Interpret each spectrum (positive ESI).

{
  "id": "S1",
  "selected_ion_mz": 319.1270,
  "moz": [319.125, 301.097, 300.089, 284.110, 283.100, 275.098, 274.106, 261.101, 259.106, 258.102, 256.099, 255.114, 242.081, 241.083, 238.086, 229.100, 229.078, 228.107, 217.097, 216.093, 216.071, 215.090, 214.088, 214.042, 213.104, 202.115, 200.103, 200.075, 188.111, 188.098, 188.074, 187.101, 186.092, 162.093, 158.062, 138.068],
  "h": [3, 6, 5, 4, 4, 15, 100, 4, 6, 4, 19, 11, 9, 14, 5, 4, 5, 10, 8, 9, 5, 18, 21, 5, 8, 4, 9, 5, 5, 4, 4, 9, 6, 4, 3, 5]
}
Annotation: Best ion formula, uncertain: C19H20NaO3+. This ion alone may not settle the call. Much of the strong signal is not assigned to this ion. RT 2.9 min.

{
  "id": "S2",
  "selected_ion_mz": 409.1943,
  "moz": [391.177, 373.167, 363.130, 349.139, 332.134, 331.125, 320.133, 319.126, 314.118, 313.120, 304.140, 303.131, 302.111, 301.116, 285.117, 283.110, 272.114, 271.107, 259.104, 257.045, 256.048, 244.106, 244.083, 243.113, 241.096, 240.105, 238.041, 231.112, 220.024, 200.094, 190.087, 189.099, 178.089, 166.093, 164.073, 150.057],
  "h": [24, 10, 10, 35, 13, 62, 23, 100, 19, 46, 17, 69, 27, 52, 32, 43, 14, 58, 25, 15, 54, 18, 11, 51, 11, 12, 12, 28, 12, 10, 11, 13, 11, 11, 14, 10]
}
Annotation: No annotation. RT 3.1 min.

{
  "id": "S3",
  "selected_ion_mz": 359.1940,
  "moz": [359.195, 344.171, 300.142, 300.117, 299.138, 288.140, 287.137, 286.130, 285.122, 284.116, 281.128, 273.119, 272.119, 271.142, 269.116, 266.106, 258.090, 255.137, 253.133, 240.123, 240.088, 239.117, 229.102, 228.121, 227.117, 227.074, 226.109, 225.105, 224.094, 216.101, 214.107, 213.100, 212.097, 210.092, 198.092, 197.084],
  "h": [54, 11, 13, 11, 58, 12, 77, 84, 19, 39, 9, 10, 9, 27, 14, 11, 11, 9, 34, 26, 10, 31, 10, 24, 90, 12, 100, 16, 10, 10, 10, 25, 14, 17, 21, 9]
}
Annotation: Candidate ion formulas, none certain: C20H27N2O4+, score 0.31. RT 3.2 min.

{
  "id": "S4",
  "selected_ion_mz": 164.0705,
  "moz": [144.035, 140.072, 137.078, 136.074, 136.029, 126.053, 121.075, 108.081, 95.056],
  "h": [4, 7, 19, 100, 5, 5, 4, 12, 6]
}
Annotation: Best ion formula, uncertain: C9H10NO2+. This scan alone may not settle the call. RT 3.4 min.

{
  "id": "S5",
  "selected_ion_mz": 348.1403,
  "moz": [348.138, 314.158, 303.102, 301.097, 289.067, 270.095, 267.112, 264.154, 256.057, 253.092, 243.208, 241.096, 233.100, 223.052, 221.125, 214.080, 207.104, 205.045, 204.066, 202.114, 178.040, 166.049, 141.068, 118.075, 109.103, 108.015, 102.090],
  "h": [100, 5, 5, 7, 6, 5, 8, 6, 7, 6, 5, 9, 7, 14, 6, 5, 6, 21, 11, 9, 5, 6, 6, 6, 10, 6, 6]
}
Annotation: Mass differences fit C3H9N to 289.067, C6H6 to 270.095. RT 3.5 min.

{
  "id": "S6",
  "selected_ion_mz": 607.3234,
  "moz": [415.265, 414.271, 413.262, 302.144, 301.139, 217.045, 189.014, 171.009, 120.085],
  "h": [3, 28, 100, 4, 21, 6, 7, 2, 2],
  "assignment": ["", "", "C24H38NaO4+ (C10H10O4 lost)", "", "C16H22NaO4+", "", "C8H6NaO4+", "", ""]
}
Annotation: Best ion formula, uncertain: C34H48NaO8+. RT 3.6 min.

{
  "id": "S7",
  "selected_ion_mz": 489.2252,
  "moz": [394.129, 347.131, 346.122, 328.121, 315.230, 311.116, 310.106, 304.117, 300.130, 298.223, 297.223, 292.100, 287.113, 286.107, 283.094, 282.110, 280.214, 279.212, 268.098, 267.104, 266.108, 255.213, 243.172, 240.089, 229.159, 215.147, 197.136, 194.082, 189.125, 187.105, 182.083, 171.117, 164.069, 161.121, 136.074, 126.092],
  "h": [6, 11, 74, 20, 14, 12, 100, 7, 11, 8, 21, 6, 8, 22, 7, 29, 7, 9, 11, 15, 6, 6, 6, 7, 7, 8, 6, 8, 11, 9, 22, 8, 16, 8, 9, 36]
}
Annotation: Best ion formula, uncertain: C25H38NaO6S+. This ion alone may not settle the call. RT 3.6 min.

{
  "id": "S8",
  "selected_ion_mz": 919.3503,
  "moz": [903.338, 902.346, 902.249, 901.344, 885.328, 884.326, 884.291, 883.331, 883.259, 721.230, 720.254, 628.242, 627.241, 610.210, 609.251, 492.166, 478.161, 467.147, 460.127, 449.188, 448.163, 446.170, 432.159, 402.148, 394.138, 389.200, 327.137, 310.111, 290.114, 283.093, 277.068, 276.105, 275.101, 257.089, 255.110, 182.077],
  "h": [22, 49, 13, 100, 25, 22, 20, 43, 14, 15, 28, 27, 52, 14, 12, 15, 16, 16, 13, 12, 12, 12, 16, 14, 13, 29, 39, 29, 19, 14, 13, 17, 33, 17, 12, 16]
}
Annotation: Mass differences fit H2O to 901.344, 2 H2O to 883.331. RT 4.0 min.

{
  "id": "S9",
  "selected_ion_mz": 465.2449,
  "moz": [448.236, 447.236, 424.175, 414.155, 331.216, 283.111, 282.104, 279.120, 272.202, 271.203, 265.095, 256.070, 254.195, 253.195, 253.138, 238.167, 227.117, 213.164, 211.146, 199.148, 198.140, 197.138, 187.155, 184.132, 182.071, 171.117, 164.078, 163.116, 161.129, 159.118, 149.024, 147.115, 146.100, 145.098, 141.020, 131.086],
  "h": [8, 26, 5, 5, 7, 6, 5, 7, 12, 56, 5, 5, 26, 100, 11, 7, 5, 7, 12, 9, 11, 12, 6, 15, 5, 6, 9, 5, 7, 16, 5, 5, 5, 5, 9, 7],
  "assignment": ["", "C25H35O7+ (H2O lost)", "", "", "", "", "", "C15H19O5+ (C10H18O3 lost)", "", "C19H27O+ (C6H10O7 lost)", "", "", "", "C19H25+", "", "", "", "C16H21+", "", "C15H19+", "", "", "", "", "", "C13H15+", "", "", "", "", "C8H5O3+", "", "", "", "", "C10H11+"]
}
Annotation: Best ion formula, uncertain: C25H37O8+. RT 4.0 min.

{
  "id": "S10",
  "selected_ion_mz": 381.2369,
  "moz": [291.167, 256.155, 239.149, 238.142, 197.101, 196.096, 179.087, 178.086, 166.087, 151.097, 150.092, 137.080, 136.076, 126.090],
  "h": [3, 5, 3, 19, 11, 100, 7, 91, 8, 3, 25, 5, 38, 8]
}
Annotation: Small ions: 166.087 C9H12NO2+, 150.092 C9H12NO+. RT 4.0 min.

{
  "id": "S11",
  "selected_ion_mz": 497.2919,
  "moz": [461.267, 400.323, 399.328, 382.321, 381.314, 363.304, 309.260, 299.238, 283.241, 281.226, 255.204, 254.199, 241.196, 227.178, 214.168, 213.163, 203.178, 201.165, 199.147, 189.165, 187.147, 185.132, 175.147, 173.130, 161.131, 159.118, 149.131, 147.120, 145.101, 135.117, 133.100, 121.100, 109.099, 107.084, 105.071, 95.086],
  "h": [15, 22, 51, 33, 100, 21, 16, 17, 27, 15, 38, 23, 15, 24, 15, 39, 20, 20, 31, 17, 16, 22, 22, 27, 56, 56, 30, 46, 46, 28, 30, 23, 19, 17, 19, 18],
  "assignment": ["", "", "C27H43O2+ (H2O4S lost)", "", "", "", "C20H37S+ (C7H8O6 lost)", "", "C21H31+", "C21H29+", "", "", "C18H25+", "C17H23+", "", "C16H21+", "C15H23+", "C12H25S+", "C15H19+", "", "C14H19+", "C14H17+", "C13H19+", "", "C12H17+", "", "", "C8H19S+", "C11H13+", "C10H15+", "", "C9H13+", "", "C8H11+", "C8H9+", "C7H11+"]
}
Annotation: Ion formula C27H45O6S+; adduct and structure open. Likely class: Steroids and steroid derivatives. RT 4.2 min.

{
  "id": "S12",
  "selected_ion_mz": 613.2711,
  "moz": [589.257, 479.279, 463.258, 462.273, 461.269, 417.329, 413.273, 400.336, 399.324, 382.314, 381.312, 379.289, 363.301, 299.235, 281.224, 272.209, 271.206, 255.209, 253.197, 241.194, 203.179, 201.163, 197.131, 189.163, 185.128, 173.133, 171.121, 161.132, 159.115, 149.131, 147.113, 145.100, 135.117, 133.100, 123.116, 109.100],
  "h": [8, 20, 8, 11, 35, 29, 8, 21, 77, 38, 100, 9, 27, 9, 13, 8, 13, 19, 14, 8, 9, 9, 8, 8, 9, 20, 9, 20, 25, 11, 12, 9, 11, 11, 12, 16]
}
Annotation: C27H49O11S2+; most likely C27H48O11S2 as [M+H]+. No structure assigned. Much of the strong signal is not assigned to this ion. RT 4.2 min.

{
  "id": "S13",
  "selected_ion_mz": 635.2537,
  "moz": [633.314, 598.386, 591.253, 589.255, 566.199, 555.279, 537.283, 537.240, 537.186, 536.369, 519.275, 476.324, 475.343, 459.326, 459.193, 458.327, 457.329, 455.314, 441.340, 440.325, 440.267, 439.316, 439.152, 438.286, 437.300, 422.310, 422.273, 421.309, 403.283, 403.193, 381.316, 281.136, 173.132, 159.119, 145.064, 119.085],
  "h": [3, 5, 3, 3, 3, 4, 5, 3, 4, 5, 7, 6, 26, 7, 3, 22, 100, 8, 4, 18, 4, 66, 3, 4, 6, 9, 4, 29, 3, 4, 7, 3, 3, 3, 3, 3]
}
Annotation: Best ion formula, uncertain: C27H48NaO11S2+. Much of the strong signal is not assigned to this ion. RT 4.2 min.

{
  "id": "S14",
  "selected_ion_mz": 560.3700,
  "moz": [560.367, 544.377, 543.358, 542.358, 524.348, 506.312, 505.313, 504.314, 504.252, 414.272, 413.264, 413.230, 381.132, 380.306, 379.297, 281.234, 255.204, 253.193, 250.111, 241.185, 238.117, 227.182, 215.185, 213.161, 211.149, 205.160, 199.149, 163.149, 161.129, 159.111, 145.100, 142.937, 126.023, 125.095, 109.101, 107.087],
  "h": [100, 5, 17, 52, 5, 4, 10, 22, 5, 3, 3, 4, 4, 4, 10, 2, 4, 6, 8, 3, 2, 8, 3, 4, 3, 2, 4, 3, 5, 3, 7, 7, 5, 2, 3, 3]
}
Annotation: Mass differences fit H2O to 542.358. Small ions: 163.149 C12H19+, 109.101 C8H13+. RT 4.9 min.

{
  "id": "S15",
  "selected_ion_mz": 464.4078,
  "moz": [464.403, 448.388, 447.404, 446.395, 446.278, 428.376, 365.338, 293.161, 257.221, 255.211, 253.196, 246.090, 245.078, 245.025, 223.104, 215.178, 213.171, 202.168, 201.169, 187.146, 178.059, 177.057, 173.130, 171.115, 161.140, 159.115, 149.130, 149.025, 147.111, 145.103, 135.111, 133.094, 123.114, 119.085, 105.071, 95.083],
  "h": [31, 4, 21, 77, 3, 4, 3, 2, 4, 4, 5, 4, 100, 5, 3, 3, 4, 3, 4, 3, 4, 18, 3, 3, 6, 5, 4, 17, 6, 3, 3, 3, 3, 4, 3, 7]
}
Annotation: Best ion formula, uncertain: C29H54NO3+. RT 4.9 min.

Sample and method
Source given for the study: animalia
MS platform: maXis
Preparation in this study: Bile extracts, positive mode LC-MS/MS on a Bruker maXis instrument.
Method: positive mode LC-MS/MS, maXis
Material: bile
Data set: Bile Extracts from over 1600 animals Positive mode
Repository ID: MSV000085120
